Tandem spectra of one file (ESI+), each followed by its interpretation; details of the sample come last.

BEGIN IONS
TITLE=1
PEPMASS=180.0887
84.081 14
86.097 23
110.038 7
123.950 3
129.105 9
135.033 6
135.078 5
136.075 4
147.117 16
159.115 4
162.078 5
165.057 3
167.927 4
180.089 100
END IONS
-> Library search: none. No confident formula. Precursor loses H2O to 162.078. By mass alone: 86.097 C5H12N+, 84.081 C5H10N+. Often a marker: 86.097 (leucine or isoleucine immonium), 84.081 (lysine or pipecolate immonium); isomers are possible. Observed at 81 s.

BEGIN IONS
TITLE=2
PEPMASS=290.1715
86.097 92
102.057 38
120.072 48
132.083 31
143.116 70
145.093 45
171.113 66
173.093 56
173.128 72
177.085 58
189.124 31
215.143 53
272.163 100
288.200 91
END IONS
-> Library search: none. No confident formula. Precursor loses H2O to 272.163. By mass alone: 86.097 C5H12N+. Often a marker: 86.097 (leucine or isoleucine immonium); isomers are possible. Observed at 81 s.

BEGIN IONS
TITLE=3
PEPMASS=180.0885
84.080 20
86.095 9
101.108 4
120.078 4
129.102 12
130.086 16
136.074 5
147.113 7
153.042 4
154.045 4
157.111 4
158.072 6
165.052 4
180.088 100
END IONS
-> Tentative composition C7H10N5O+. This spectrum alone may not be enough to confirm it. Observed at 82 s.

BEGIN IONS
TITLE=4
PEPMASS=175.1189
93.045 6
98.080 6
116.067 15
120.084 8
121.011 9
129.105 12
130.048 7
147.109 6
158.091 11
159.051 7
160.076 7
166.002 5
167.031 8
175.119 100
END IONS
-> Tentative composition C6H15N4O2+. This spectrum alone may not be enough to confirm it. Observed at 82 s.

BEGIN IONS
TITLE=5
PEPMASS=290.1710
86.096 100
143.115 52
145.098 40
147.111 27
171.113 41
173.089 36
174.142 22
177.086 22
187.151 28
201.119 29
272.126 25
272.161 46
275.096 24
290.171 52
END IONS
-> Tentative composition C12H24N3O5+. Observed at 84 s.

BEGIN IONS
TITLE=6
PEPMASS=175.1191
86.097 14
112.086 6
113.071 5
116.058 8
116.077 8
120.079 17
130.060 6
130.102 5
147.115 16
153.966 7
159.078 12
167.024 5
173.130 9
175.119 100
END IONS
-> Tentative composition C6H15N4O2+. This spectrum alone may not be enough to confirm it. Observed at 84 s.

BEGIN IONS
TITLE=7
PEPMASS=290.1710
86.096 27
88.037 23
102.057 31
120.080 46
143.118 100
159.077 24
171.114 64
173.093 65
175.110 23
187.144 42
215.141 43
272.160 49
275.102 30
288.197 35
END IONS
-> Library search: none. Candidate ion formulas, none certain: C12H24N3O5+, score 0.86. Top candidate: [M+H]+ of C12H23N3O5. If C12H24N3O5+: main product ions: 272.160 C12H22N3O4+, 215.141 C10H19N2O3+, 187.144 C9H19N2O2+, 173.093 C7H13N2O3+, 171.114 C8H15N2O2+, 159.077 C6H11N2O3+, 143.118 C7H15N2O+, 120.080 C8H10N+, 102.057 C4H8NO2+, 86.096 C5H12N+. Precursor loses H2O to 272.160. Observed at 85 s.

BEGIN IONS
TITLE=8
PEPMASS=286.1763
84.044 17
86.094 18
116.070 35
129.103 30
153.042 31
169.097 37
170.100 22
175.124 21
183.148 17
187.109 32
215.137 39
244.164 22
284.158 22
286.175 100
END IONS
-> Tentative composition C13H24N3O4+. A better scan would help confirm this. Estimated probability 0.66. Observed at 85 s.
Possible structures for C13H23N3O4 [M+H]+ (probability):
  0.15 Ala-Pro-Val, CC(N)C(=O)N1CCCC1C(=O)NC(C(=O)O)C(C)C
  0.85 not listed
Peak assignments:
  84.044: C4H6NO+
  116.070: C5H10NO2+ loss of C8H14N2O2
  129.103: C6H13N2O+ loss of C7H11NO3
  169.097: C8H13N2O2+ loss of C5H11NO2
  175.124: C11H15N2+ loss of C2H9NO4
  183.148: C10H19N2O+ loss of C3H5NO3
  187.109: C8H15N2O3+ loss of C5H9NO
  215.137: C10H19N2O3+ loss of C3H5NO
  244.164: C11H22N3O3+ loss of C2H2O
  286.175: C13H24N3O4+ (precursor)

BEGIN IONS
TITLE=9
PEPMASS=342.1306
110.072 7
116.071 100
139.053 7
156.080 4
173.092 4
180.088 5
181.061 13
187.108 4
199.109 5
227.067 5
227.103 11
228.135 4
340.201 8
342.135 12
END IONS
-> Tentative composition C14H20N3O7+. Estimated probability 0.53. Observed at 86 s.
Possible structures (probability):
  0.09 Glu-Asp-Pro, NC(CCC(=O)O)C(=O)NC(CC(=O)O)C(=O)N1CCCC1C(=O)O as [M+H-H2O]+
  0.03 O=C(O)CC(NC(=O)C1CCC(=O)N1)C(=O)N1CCCC1C(=O)O as [M+H]+ (in silico)
  0.88 not listed
Peak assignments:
  110.072: C5H8N3+
  116.071: C5H10NO2+
  139.053: C11H7+
  156.080: C11H10N+ loss of C3H10N2O7
  173.092: C7H13N2O3+ loss of C7H7NO4
  180.088: C6H14NO5+ loss of C8H6N2O2
  181.061: C8H9N2O3+ loss of C6H11NO4
  199.109: C9H15N2O3+ loss of C5H5NO4
  227.067: C9H11N2O5+ loss of C5H9NO2
  227.103: C10H15N2O4+ loss of C4H5NO3
  228.135: C10H18N3O3+ loss of C4H2O4

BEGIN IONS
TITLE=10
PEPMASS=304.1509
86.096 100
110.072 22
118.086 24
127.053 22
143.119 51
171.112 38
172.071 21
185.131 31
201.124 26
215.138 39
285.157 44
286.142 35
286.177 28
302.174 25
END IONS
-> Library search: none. No confident formula. Precursor loses H2O to 286.142. By mass alone: 143.119 C7H15N2O+, 118.086 C5H12NO2+, 86.096 C5H12N+. Often a marker: 86.096 (leucine or isoleucine immonium); isomers are possible. Observed at 86 s.

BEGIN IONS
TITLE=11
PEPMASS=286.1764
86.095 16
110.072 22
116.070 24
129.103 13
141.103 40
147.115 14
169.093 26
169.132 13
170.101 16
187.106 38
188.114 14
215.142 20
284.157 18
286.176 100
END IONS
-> Tentative composition C13H24N3O4+. A better scan would help confirm this. Estimated probability 0.69. Observed at 86 s.
Possible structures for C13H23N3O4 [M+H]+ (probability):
  0.15 Ala-Pro-Val, CC(N)C(=O)N1CCCC1C(=O)NC(C(=O)O)C(C)C
  0.85 not listed
Peak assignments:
  86.095: C5H12N+
  110.072: C5H8N3+ loss of C8H16O4
  116.070: C5H10NO2+ loss of C8H14N2O2
  129.103: C6H13N2O+ loss of C7H11NO3
  141.103: C7H13N2O+ loss of C6H11NO3
  169.132: C9H17N2O+ loss of C4H7NO3
  187.106: C8H15N2O3+ loss of C5H9NO
  286.176: C13H24N3O4+ (precursor)

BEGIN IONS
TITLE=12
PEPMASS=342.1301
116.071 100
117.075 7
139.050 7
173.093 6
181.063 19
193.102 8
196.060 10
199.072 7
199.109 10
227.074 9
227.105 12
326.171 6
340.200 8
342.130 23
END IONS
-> Tentative composition C14H20N3O7+. Estimated probability 0.53. Observed at 87 s.
Possible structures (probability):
  0.09 Glu-Asp-Pro, NC(CCC(=O)O)C(=O)NC(CC(=O)O)C(=O)N1CCCC1C(=O)O as [M+H-H2O]+
  0.03 O=C(O)CC(NC(=O)C1CCC(=O)N1)C(=O)N1CCCC1C(=O)O as [M+H]+ (in silico)
  0.88 not listed
Peak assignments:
  116.071: C5H10NO2+
  139.050: C6H7N2O2+
  173.093: C7H13N2O3+ loss of C7H7NO4
  196.060: C9H10NO4+ loss of C5H10N2O3
  199.072: C8H11N2O4+ loss of C6H9NO3
  199.109: C9H15N2O3+ loss of C5H5NO4
  342.130: C14H20N3O7+ (precursor)

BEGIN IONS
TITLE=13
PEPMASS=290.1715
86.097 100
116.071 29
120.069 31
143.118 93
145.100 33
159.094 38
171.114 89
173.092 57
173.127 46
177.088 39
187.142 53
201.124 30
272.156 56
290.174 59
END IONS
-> C12H24N3O5+; most likely C12H23N3O5 as [M+H]+. No structure assigned. A better scan would help confirm this. Estimated probability 0.72. Observed at 87 s.
Peak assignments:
  86.097: C5H12N+
  116.071: C5H10NO2+ loss of C7H14N2O3
  143.118: C7H15N2O+ loss of C5H9NO4
  145.100: C11H13+ loss of CH11N3O5
  171.114: C8H15N2O2+ loss of C4H9NO3
  173.092: C7H13N2O3+ loss of C5H11NO2
  173.127: C8H17N2O2+ loss of C4H7NO3
  177.088: C6H13N2O4+ loss of C6H11NO
  187.142: C9H19N2O2+ loss of C3H5NO3
  201.124: C9H17N2O3+ loss of C3H7NO2
  290.174: C12H24N3O5+ (precursor)

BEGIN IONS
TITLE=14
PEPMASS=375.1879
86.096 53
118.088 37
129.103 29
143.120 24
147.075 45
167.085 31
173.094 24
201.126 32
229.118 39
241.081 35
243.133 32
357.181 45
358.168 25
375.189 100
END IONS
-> Tentative composition C15H27N4O7+. A better scan would help confirm this. Estimated probability 0.77. Observed at 87 s.
Peak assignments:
  86.096: C5H12N+
  129.103: C6H13N2O+
  147.075: C5H11N2O3+
  167.085: C13H11+
  229.118: C10H17N2O4+ loss of C5H10N2O3
  241.081: C10H13N2O5+ loss of C5H14N2O2
  243.133: C11H19N2O4+ loss of C4H8N2O3
  375.189: C15H27N4O7+ (precursor)

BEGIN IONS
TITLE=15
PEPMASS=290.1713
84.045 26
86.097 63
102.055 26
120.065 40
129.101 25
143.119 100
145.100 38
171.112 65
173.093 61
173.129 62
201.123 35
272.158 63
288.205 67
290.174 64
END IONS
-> Tentative composition C12H24N3O5+. Estimated probability 0.60. Observed at 88 s.
Possible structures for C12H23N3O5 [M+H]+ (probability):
  0.13 Leu-Gly-Thr, CC(C)CC(N)C(=O)NCC(=O)NC(C(=O)O)C(C)O
  0.07 Gly-Leu-Thr, CC(C)CC(NC(=O)CN)C(=O)NC(C(=O)O)C(C)O
  0.07 Gly-Ile-Thr, CCC(C)C(NC(=O)CN)C(=O)NC(C(=O)O)C(C)O
  0.04 Ala-Val-Thr, CC(N)C(=O)NC(C(=O)NC(C(=O)O)C(C)O)C(C)C
  0.69 not listed
Peak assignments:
  84.045: C4H6NO+
  86.097: C5H12N+
  102.055: C4H8NO2+ loss of C8H16N2O3
  120.065: C4H10NO3+ loss of C8H14N2O2
  129.101: C6H13N2O+ loss of C6H11NO4
  143.119: C7H15N2O+ loss of C5H9NO4
  145.100: C11H13+ loss of CH11N3O5
  171.112: C8H15N2O2+ loss of C4H9NO3
  173.093: C7H13N2O3+ loss of C5H11NO2
  173.129: C8H17N2O2+ loss of C4H7NO3
  201.123: C9H17N2O3+ loss of C3H7NO2
  272.158: C12H22N3O4+ loss of H2O
  290.174: C12H24N3O5+ (precursor)

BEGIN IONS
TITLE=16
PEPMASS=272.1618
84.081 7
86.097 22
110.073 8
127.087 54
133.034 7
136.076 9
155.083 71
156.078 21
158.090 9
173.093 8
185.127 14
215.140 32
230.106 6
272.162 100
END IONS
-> Tentatively Gly-Pro-Val, CC(C)C(NC(=O)C1CCCN1C(=O)CN)C(=O)O or a related isomer (C12H21N3O4, [M+H]+). A better scan would help confirm this. Estimated probability 0.56. Observed at 89 s.
Possible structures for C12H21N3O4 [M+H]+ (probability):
  0.56 Gly-Pro-Val, CC(C)C(NC(=O)C1CCCN1C(=O)CN)C(=O)O
  0.44 not listed
Peak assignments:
  84.081: C5H10N+ loss of C7H12N2O4
  86.097: C5H12N+ loss of C7H10N2O4
  127.087: C6H11N2O+ loss of C6H11NO3
  136.076: C8H10NO+ loss of C4H12N2O3
  155.083: C7H11N2O2+ loss of C5H11NO2
  173.093: C7H13N2O3+ loss of C5H9NO
  185.127: C9H17N2O2+ loss of C3H5NO2
  215.140: C10H19N2O3+ loss of C2H3NO
  272.162: C12H22N3O4+ (precursor)

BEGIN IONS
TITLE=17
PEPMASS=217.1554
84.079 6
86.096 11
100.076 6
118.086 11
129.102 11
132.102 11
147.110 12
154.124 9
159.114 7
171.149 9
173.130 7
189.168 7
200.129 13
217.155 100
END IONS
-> C10H21N2O3+; most likely C10H20N2O3 as [M+H]+. No structure assigned. Class: Carboxylic acids and derivatives. Estimated probability 0.81. Observed at 90 s.
Peak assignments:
  84.079: C5H10N+ loss of C5H11NO3
  86.096: C5H12N+ loss of C5H9NO3
  100.076: C5H10NO+ loss of C5H11NO2
  118.086: C5H12NO2+ loss of C5H9NO
  129.102: C6H13N2O+ loss of C4H8O2
  132.102: C6H14NO2+ loss of C4H7NO
  154.124: C9H16NO+ loss of CH5NO2
  159.114: C7H15N2O2+ loss of C3H6O
  171.149: C9H19N2O+ loss of CH2O2
  173.130: C8H17N2O2+ loss of C2H4O
  200.129: C10H18NO3+ loss of NH3
  217.155: C10H21N2O3+ (precursor)

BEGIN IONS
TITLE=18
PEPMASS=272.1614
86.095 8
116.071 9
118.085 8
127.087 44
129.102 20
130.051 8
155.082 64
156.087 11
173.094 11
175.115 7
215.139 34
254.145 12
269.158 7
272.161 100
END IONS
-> Tentatively Gly-Pro-Val, CC(C)C(NC(=O)C1CCCN1C(=O)CN)C(=O)O or a related isomer (C12H21N3O4, [M+H]+). Estimated probability 0.56. Observed at 90 s.
Possible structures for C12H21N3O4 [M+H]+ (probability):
  0.56 Gly-Pro-Val, CC(C)C(NC(=O)C1CCCN1C(=O)CN)C(=O)O
  0.44 not listed
Peak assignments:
  86.095: C5H12N+ loss of C7H10N2O4
  116.071: C5H10NO2+ loss of C7H12N2O2
  118.085: C5H12NO2+ loss of C7H10N2O2
  127.087: C6H11N2O+ loss of C6H11NO3
  129.102: C6H13N2O+ loss of C6H9NO3
  130.051: C5H8NO3+ loss of C7H14N2O
  155.082: C7H11N2O2+ loss of C5H11NO2
  215.139: C10H19N2O3+ loss of C2H3NO
  272.161: C12H22N3O4+ (precursor)

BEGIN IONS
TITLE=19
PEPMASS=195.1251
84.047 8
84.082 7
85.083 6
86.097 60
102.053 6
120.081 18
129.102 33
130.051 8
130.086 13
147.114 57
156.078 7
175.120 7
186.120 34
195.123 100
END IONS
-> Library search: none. No confident formula. By mass alone: 120.081 C8H10N+, 86.097 C5H12N+, 84.082 C5H10N+. Often a marker: 120.081 (phenylalanine immonium), 86.097 (leucine or isoleucine immonium); isomers are possible. Observed at 90 s.

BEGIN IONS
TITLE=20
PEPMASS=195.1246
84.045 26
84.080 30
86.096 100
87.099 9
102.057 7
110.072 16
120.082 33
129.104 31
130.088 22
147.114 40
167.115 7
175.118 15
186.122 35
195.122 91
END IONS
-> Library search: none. No confident formula. Precursor loses HF to 175.118. By mass alone: 130.088 C6H12NO2+, 86.096 C5H12N+, 84.080 C5H10N+, 84.045 C4H6NO+. Often a marker: 86.096 (leucine or isoleucine immonium), 84.080 (lysine or pipecolate immonium), 84.045 (glutamate or glutamine fragment); isomers are possible. Observed at 91 s.

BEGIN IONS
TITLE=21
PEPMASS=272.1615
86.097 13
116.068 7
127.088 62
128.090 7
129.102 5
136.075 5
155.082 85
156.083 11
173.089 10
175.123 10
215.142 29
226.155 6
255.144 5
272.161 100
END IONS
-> Tentatively Gly-Pro-Val, CC(C)C(NC(=O)C1CCCN1C(=O)CN)C(=O)O or a related isomer (C12H21N3O4, [M+H]+). Estimated probability 0.57. Observed at 92 s.
Possible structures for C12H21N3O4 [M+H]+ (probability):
  0.57 Gly-Pro-Val, CC(C)C(NC(=O)C1CCCN1C(=O)CN)C(=O)O
  0.43 not listed
Peak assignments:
  86.097: C5H12N+ loss of C7H10N2O4
  127.088: C6H11N2O+ loss of C6H11NO3
  129.102: C6H13N2O+ loss of C6H9NO3
  136.075: C8H10NO+ loss of C4H12N2O3
  155.082: C7H11N2O2+ loss of C5H11NO2
  175.123: C11H15N2+ loss of CH7NO4
  226.155: C11H20N3O2+ loss of CH2O2
  272.161: C12H22N3O4+ (precursor)

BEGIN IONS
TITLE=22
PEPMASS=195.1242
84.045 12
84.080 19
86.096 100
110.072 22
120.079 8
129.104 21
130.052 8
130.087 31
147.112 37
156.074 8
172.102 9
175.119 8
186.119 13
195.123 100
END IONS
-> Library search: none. No confident formula. By mass alone: 86.096 C5H12N+, 84.080 C5H10N+. Often a marker: 86.096 (leucine or isoleucine immonium), 84.080 (lysine or pipecolate immonium); isomers are possible. Observed at 92 s.

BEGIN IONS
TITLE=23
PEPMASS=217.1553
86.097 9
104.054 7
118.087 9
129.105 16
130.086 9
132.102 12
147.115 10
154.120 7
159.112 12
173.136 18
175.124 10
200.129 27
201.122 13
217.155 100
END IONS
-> Tentative composition C10H21N2O3+. Observed at 92 s.

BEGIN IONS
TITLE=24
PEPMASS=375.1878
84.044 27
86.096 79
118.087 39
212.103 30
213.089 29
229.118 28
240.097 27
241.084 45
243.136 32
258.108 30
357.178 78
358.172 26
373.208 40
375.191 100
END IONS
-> C15H27N4O7+; most likely C15H26N4O7 as [M+H]+. No structure assigned. A better scan would help confirm this. Estimated probability 0.85. Observed at 92 s.
Possible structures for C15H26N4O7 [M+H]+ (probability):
  0.28 Gln-Glu-Val, CC(C)C(NC(=O)C(CCC(=O)O)NC(=O)C(N)CCC(N)=O)C(=O)O
  0.07 Glu-Gln-Val, CC(C)C(NC(=O)C(CCC(N)=O)NC(=O)C(N)CCC(=O)O)C(=O)O
  0.65 not listed
Peak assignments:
  84.044: C4H6NO+
  86.096: C5H12N+
  118.087: C5H12NO2+
  212.103: C9H14N3O3+ loss of C6H13NO4
  229.118: C10H17N2O4+ loss of C5H10N2O3
  240.097: C10H14N3O4+ loss of C5H13NO3
  258.108: C10H16N3O5+ loss of C5H11NO2
  357.178: C15H25N4O6+ loss of H2O
  375.191: C15H27N4O7+ (precursor)

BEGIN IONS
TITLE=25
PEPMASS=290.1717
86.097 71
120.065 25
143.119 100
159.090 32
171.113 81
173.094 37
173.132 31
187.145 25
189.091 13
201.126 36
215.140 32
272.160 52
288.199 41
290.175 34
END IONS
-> Tentative composition C12H24N3O5+. Estimated probability 0.54. Observed at 93 s.
Possible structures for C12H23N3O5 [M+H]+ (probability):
  0.38 Gly-Ile-Thr, CCC(C)C(NC(=O)CN)C(=O)NC(C(=O)O)C(C)O
  0.62 not listed
Peak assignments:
  86.097: C5H12N+
  120.065: C4H10NO3+ loss of C8H14N2O2
  143.119: C7H15N2O+ loss of C5H9NO4
  159.090: C10H11N2+ loss of C2H13NO5
  171.113: C8H15N2O2+ loss of C4H9NO3
  187.145: C9H19N2O2+ loss of C3H5NO3
  215.140: C10H19N2O3+ loss of C2H5NO2
  272.160: C12H22N3O4+ loss of H2O

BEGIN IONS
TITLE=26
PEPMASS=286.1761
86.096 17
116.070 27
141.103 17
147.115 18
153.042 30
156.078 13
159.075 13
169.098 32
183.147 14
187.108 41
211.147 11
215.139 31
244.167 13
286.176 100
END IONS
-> Tentatively Ala-Pro-Val, CC(N)C(=O)N1CCCC1C(=O)NC(C(=O)O)C(C)C or a related isomer (C13H23N3O4, [M+H]+). Class: Carboxylic acids and derivatives. A better scan would help confirm this. Estimated probability 0.56. Observed at 93 s.
Possible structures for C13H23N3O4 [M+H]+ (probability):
  0.56 Ala-Pro-Val, CC(N)C(=O)N1CCCC1C(=O)NC(C(=O)O)C(C)C
  0.44 not listed
Peak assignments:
  86.096: C5H12N+
  116.070: C5H10NO2+ loss of C8H14N2O2
  141.103: C7H13N2O+ loss of C6H11NO3
  147.115: C11H15+ loss of C2H9N3O4
  159.075: C6H11N2O3+ loss of C7H13NO
  169.098: C8H13N2O2+ loss of C5H11NO2
  187.108: C8H15N2O3+ loss of C5H9NO
  215.139: C10H19N2O3+ loss of C3H5NO
  244.167: C11H22N3O3+ loss of C2H2O
  286.176: C13H24N3O4+ (precursor)

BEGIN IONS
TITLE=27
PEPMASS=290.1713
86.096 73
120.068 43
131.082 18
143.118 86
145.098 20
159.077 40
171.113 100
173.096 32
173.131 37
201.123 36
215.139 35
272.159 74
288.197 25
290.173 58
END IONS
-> Tentative composition C12H24N3O5+. Estimated probability 0.60. Observed at 94 s.
Possible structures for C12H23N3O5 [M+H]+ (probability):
  0.10 Leu-Gly-Thr, CC(C)CC(N)C(=O)NCC(=O)NC(C(=O)O)C(C)O
  0.05 Gly-Ile-Thr, CCC(C)C(NC(=O)CN)C(=O)NC(C(=O)O)C(C)O
  0.05 Gly-Leu-Thr, CC(C)CC(NC(=O)CN)C(=O)NC(C(=O)O)C(C)O
  0.80 not listed
Peak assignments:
  86.096: C5H12N+
  131.082: C5H11N2O2+ loss of C7H13NO3
  143.118: C7H15N2O+ loss of C5H9NO4
  145.098: C6H13N2O2+ loss of C6H11NO3
  159.077: C6H11N2O3+ loss of C6H13NO2
  171.113: C8H15N2O2+ loss of C4H9NO3
  201.123: C9H17N2O3+ loss of C3H7NO2
  215.139: C10H19N2O3+ loss of C2H5NO2
  272.159: C12H22N3O4+ loss of H2O
  290.173: C12H24N3O5+ (precursor)

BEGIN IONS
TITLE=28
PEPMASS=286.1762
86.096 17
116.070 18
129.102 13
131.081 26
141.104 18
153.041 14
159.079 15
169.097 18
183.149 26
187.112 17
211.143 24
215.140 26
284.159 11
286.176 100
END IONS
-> Tentatively Ala-Pro-Val, CC(N)C(=O)N1CCCC1C(=O)NC(C(=O)O)C(C)C or a related isomer (C13H23N3O4, [M+H]+). Class: Carboxylic acids and derivatives. A better scan would help confirm this. Estimated probability 0.57. Observed at 95 s.
Possible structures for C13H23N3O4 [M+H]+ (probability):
  0.57 Ala-Pro-Val, CC(N)C(=O)N1CCCC1C(=O)NC(C(=O)O)C(C)C
  0.43 not listed
Peak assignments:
  86.096: C5H12N+
  116.070: C5H10NO2+ loss of C8H14N2O2
  129.102: C6H13N2O+ loss of C7H11NO3
  131.081: C5H11N2O2+ loss of C8H13NO2
  141.104: C7H13N2O+ loss of C6H11NO3
  159.079: C11H11O+ loss of C2H13N3O3
  169.097: C8H13N2O2+ loss of C5H11NO2
  183.149: C10H19N2O+ loss of C3H5NO3
  211.143: C11H19N2O2+ loss of C2H5NO2
  215.140: C10H19N2O3+ loss of C3H5NO
  286.176: C13H24N3O4+ (precursor)

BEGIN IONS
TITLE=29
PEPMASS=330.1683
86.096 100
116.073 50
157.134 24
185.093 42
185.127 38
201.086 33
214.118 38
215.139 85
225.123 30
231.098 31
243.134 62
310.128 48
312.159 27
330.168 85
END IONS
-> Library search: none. No confident formula. Precursor loses H2O to 312.159. By mass alone: 86.096 C5H12N+. Often a marker: 86.096 (leucine or isoleucine immonium); isomers are possible. Observed at 96 s.

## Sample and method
Sample origin: Mus musculus
MS platform: maXis
Sample metadata: strain: C57Bl/6; material: feces; genotype: Cd8a knockout; extract: ethanol-water (9:1); time: 11 months; treatment: high-fat diet; antibiotics: ampicillin, vancomycin, neomycin, metronidazole; health: NASH, obesity, HCC,CD8KO, ABX; method: reverse phase C18, ESI positive, maXis Impact HD
Dataset: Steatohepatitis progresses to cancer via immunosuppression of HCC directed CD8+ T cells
